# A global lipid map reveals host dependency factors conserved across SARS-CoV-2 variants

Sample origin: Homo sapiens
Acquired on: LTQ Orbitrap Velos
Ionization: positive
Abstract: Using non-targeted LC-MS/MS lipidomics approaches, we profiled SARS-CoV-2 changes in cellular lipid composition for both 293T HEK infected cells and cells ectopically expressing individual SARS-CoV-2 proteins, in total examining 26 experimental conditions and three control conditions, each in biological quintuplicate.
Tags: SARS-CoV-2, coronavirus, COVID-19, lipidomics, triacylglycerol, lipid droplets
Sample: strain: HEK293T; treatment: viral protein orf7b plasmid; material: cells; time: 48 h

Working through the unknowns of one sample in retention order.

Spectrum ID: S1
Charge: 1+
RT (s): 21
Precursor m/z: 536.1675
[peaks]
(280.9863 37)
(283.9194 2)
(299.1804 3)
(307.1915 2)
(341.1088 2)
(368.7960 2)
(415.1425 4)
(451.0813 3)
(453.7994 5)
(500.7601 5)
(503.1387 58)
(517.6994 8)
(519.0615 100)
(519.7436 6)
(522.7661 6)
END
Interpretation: Likely siloxane background ion. This scan alone may not settle the call.

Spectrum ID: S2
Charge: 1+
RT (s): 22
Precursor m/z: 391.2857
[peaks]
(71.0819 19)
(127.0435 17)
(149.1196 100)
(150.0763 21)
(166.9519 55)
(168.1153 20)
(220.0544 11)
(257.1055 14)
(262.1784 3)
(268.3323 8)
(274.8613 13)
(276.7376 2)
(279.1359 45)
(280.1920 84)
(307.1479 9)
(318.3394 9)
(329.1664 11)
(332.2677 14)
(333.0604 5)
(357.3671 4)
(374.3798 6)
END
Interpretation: Best ion formula, uncertain: C24H39O4+. This scan alone may not settle the call. Some main peaks are unassigned, so the spectrum may be mixed.

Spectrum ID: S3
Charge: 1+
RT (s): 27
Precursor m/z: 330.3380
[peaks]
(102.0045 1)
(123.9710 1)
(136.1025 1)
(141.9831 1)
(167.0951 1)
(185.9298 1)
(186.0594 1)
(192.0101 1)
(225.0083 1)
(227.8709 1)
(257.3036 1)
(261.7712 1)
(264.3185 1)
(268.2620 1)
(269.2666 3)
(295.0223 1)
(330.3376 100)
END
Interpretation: Best ion formula, uncertain: C20H44NO2+. This scan alone may not settle the call.
